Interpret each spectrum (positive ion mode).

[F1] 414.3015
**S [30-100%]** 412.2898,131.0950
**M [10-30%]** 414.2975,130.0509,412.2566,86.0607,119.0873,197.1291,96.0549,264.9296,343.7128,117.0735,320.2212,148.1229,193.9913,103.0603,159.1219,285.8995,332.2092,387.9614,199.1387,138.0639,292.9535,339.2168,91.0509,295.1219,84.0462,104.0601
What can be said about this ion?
Tentative composition C26H40NO3+. A better scan would help confirm this. Much of the strong signal is not assigned to this ion. RT = 321 s

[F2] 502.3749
**S [30-100%]** 485.3477 [C27H49O7+ (loss of NH3)],502.3781 [precursor]
**M [10-30%]** 133.0884,359.2087 [C18H31O7+],89.0606,247.2076 [C17H27O+],291.2316,486.3587,121.0640 [C8H9O+]
**W [0-10%]** 248.2122,177.1156,487.3481,165.0906 [C10H13O2+],421.2226,264.1501,122.0683
Annotation?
C27H52NO7+; most likely C27H48O7 as [M+NH4]+. No structure assigned. (p = 0.74). RT = 303 s.
Possible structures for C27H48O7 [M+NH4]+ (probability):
  CCCCCCCCCc1ccc(OCCOCCOCCOCCOCCOCCO)cc1, p=49%
  CCCCCCCCCc1ccccc1OCCOCCOCCOCCOCCOCCO, p=8%
  not listed, p=43%

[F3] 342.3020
**S [30-100%]** 342.3029 [precursor],86.0611 [C4H8NO+]
**M [10-30%]** 104.0717 [C4H10NO2+]
**W [0-10%]** 283.2593,340.2285,87.0451 [C4H7O2+],239.2393 [C16H31O+],301.1375,85.1024 [C6H13+],318.3288,298.0881
Best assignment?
[M+H]+ of C20H39NO3; a weak lead is GABA-C16:0, CCCCCCCCCCCCCCCC(=O)NCCCC(=O)O or something close to it. (p = 0.64). RT = 343 s.
Possible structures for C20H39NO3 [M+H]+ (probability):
  GABA-C16:0, CCCCCCCCCCCCCCCC(=O)NCCCC(=O)O, p=47%
  not listed, p=53%

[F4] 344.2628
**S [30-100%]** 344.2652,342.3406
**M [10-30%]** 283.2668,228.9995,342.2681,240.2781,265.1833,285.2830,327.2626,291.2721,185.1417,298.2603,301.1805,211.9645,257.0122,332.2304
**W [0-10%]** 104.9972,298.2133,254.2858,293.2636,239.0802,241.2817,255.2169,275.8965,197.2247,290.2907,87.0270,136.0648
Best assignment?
Losses from the precursor: CH2O2 to 298.2603. RT = 326 s

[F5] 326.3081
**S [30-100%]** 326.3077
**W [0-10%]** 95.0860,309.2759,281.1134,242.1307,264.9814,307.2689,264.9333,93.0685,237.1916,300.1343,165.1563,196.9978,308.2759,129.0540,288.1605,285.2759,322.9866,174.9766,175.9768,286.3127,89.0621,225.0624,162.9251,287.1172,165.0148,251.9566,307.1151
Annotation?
Tentative composition C20H40NO2+. RT = 352 s

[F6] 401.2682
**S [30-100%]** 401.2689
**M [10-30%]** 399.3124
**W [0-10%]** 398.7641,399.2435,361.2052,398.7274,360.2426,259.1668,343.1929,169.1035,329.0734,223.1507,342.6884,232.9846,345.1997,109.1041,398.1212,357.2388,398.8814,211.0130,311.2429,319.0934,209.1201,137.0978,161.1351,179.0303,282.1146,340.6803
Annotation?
Tentative composition C23H38NaO4+. Another ion of the same compound would help confirm this. RT = 349 s

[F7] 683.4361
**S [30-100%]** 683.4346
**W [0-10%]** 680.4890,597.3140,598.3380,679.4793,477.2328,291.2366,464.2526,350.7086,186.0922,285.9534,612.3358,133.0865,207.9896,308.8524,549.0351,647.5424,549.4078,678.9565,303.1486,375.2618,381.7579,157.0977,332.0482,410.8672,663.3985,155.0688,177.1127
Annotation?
Tentative composition C35H64NaO11+. Another ion of the same compound would help confirm this. RT = 301 s

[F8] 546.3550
**S [30-100%]** 546.3557,487.2833 [C23H45NaO7P+ (loss of C3H9N)],104.1084 [C5H14NO+]
**M [10-30%]** 543.3511,529.3765,341.3062 [C21H41O3+],543.8470,488.2837
**W [0-10%]** 133.0867,89.0609,184.0752,544.3510,146.9812 [C2H5NaO4P+],86.0949,247.2049,291.2345,530.3831,121.0656 [C8H9O+],177.1163,477.2174,165.0912,489.2948 [C23H47NaO7P+ (loss of C3H7N)],544.8414,273.2232,85.1062,506.3643
What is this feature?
Likely the lipid LPC 18:0 (C26H54NO7P, [M+Na]+). (p = 0.82). RT = 304 s

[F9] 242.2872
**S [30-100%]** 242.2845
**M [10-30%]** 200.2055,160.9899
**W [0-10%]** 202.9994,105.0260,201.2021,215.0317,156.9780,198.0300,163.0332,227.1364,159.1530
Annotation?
Tentative composition C16H36N+. A better scan would help confirm this. RT = 317 s

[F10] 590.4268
**S [30-100%]** 590.4279 [precursor]
**M [10-30%]** 573.4041 [C31H57O9+ (loss of NH3)],133.0872,247.2087 [C17H27O+],291.2325 [C19H31O2+],89.0612
**W [0-10%]** 165.0918 [C10H13O2+],447.2637 [C22H39O9+],574.4100,292.2350,121.0668 [C8H9O+],248.2130,209.1197 [C12H17O3+],85.1020 [C6H13+],509.2679,131.0710 [C6H11O3+],177.1269 [C12H17O+],177.1155,147.0851,575.4059,221.1364,149.0968 [C10H13O+],287.1564,132.0951,247.1818,163.1131 [C11H15O+],177.0928 [C11H13O2+],228.1488
What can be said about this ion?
[M+NH4]+ of C31H56O9; a weak lead is CCCCCCCCCc1ccc(OCCOCCOCCOCCOCCOCCOCCOCCO)cc1 or something close to it. (p = 0.50). RT = 299 s.
Possible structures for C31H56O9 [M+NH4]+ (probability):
  CCCCCCC(C)(C)c1ccc(OCCOCCOCCOCCOCCOCCOCCOCCO)cc1, p=19%
  CCCCCCCCCc1ccc(OCCOCCOCCOCCOCCOCCOCCOCCO)cc1, p=18%
  not listed, p=63%

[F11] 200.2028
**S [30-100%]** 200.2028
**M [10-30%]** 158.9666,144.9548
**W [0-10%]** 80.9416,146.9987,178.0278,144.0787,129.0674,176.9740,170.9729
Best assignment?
Tentative composition C12H26NO+. A better scan would help confirm this. RT = 309 s

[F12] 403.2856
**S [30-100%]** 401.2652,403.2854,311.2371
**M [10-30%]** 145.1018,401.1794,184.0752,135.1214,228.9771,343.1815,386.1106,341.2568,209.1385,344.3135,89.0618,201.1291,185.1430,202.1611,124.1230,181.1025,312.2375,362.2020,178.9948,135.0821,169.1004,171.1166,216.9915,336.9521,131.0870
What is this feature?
The ion is C25H39O4+. A better scan would help confirm this. RT = 345 s

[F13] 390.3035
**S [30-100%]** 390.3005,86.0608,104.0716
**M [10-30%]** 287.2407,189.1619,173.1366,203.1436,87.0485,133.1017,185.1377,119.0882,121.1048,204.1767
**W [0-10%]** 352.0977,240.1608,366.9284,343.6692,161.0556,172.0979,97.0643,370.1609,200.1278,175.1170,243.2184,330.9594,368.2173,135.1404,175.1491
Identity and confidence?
Tentative composition C24H40NO3+. RT = 320 s

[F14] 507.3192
**S [30-100%]** 137.0482,371.2807
**M [10-30%]** 372.2917,184.0717 [C7H10N3O3+],505.2395,375.9672
**W [0-10%]** 433.8958,462.0155,395.1685,156.9784,369.3367,425.8597,467.2814,331.0332,197.1129 [C6H17N2O5+],97.0997,380.4048,446.9726,504.2310,123.1180 [C9H15+],371.2241,433.0232,441.4821,505.0368,414.0664,492.2328,330.9371,479.5045
Identity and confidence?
Tentative composition C26H43N4O6+. (p = 0.53). RT = 335 s.
Possible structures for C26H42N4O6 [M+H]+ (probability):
  CCCCCCCCCCCCCCCC(=O)OC1C(O)C(CO)OC1n1ncc2c(=O)[nH]cnc21, p=9%
  CCCCCCCCCCCCCCCC(=O)OCC1OC(n2cnc3c(=O)[nH]cnc32)C(O)C1O, p=3%
  CCCCCCCCCCCCCCCC(=O)OCC1OC(n2ncc3c(=O)[nH]cnc32)C(O)C1O, p=3%
  not listed, p=85%

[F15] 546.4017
**S [30-100%]** 546.4031 [precursor],529.3746 [C29H53O8+ (loss of NH3)]
**M [10-30%]** 89.0612,133.0881,247.2048 [C17H27O+],291.2336 [C19H31O2+],530.3782
**W [0-10%]** 177.1112,121.0657 [C8H9O+],403.2319 [C20H35O8+],165.0931 [C10H13O2+],531.3815,292.2365,87.0462 [C4H7O2+],465.2437,85.1011 [C6H13+],147.0840,404.2314 [C19H34NO8+],468.4569,487.2847,127.1488 [C9H19+],149.0945,209.1233,367.1504,148.0766
What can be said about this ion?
[M+NH4]+ of C29H52O8; a weak lead is CCCCCCCCCc1ccc(OCCOCCOCCOCCOCCOCCOCCO)cc1 or something close to it. (p = 0.52). RT = 300 s.
Possible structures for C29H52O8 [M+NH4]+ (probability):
  CCCCCCC(C)(C)c1ccc(OCCOCCOCCOCCOCCOCCOCCO)cc1, p=21%
  CCCCCCCCCc1ccc(OCCOCCOCCOCCOCCOCCOCCO)cc1, p=12%
  not listed, p=67%

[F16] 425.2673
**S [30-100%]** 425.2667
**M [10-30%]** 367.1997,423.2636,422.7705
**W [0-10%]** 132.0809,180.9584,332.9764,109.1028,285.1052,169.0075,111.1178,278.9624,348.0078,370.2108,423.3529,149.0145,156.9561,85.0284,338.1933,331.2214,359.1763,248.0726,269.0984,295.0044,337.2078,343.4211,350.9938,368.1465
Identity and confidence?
Tentative composition C20H42O7P+. A better scan would help confirm this. RT = 340 s

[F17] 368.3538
**S [30-100%]** 368.3542 [precursor],309.2804 [C20H37O2+ (loss of C3H9N)]
**M [10-30%]** 106.0495,310.2766 [C19H36NO2+ (loss of C4H10)]
**W [0-10%]** 309.2440,351.7309,306.9961,106.1026,278.1305,295.1297,257.0740,208.9858,211.0733,221.9927,125.0982 [C8H13O+],301.9321,285.9883,191.1820 [C14H23+],309.1488,309.2082,121.0998,274.0608
Which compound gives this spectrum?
Tentative composition C23H46NO2+. (p = 0.64). RT = 326 s

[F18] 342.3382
**S [30-100%]** 342.3391 [precursor],283.2649 [C18H35O2+ (loss of C3H9N)]
**M [10-30%]** 106.0515,284.2652
Annotation?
Tentative composition C21H44NO2+. A better scan would help confirm this. (p = 0.79). RT = 308 s

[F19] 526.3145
**S [30-100%]** 524.3706,341.3083 [C21H41O3+],184.0738 [C5H15NO4P+]
**M [10-30%]** 104.1078 [C5H14NO+],342.3061,354.3022 [C21H40NO3+],508.3031 [C24H47NO8P+ (loss of H2O)]
**W [0-10%]** 506.3696,421.2699,106.0513 [C3H8NO3+],88.0394 [C3H6NO2+],425.1381,524.3134,125.0010 [C2H6O4P+],405.0068,136.0642,209.0964,86.0973 [C5H12N+],97.1023 [C7H13+],260.0475,443.4137,137.1331 [C10H17+],311.9539,335.9478,462.6609,475.4992,483.2689 [C22H44O9P+ (loss of C2H5N)],508.2621
What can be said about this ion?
The ion is C24H49NO9P+. (p = 1.00). RT = 314 s

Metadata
Sample origin: Mus musculus
Instrument: maXis
Material: brain
Treatment: poly I:C, Streptococcus
Project: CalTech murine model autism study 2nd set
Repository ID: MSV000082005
